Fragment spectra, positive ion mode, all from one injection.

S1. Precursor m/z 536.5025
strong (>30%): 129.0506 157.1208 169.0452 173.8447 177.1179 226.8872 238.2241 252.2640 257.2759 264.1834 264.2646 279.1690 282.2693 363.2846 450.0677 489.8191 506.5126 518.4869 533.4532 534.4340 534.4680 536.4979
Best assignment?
Ion formula probably C34H66NO3+. Some main peaks are unassigned, so the spectrum may be mixed. It comes off at 582 s.

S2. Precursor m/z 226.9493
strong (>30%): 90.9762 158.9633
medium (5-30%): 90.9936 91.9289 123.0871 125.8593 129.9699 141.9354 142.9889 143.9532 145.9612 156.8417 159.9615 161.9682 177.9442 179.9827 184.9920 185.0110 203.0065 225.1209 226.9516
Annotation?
Reads as inorganic or metal-containing ion. A better scan would help confirm this. (p = 0.73). It comes off at 575 s.

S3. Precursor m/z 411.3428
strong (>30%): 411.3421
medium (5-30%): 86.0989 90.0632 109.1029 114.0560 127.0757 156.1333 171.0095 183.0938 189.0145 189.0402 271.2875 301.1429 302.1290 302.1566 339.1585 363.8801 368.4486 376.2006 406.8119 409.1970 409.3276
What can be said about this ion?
Ion formula probably C23H48NaO4+. This ion alone may not settle the call. It comes off at 511 s.

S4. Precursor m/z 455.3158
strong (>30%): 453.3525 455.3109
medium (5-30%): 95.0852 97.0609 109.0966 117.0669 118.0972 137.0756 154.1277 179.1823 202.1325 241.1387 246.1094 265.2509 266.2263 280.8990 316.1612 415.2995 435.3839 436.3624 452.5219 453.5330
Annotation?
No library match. Formula: undetermined. Small ions: 118.0972 C4H12N3O+, 95.0852 C7H11+. It comes off at 542 s.

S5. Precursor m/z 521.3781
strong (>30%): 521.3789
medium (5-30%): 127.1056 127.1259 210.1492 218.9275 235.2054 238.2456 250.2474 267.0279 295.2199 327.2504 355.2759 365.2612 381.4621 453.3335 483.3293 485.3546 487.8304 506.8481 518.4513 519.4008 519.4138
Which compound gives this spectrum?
Ion formula probably C29H54NaO6+. This ion alone may not settle the call. It comes off at 567 s.

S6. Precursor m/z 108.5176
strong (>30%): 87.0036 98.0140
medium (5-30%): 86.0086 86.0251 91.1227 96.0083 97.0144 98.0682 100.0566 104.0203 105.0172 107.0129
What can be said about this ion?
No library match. Formula: undetermined. It comes off at 598 s.

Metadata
Species: Homo sapiens
Mass spectrometer: maXis
Extract: ethanol-water (1:1)
Material: skin swab, ring finger
Clinical group: healthy
Method: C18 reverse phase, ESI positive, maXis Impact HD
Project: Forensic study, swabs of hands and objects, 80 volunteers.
Keywords: Forensic, Objects, Human habitat, Hands, Skin, Swab
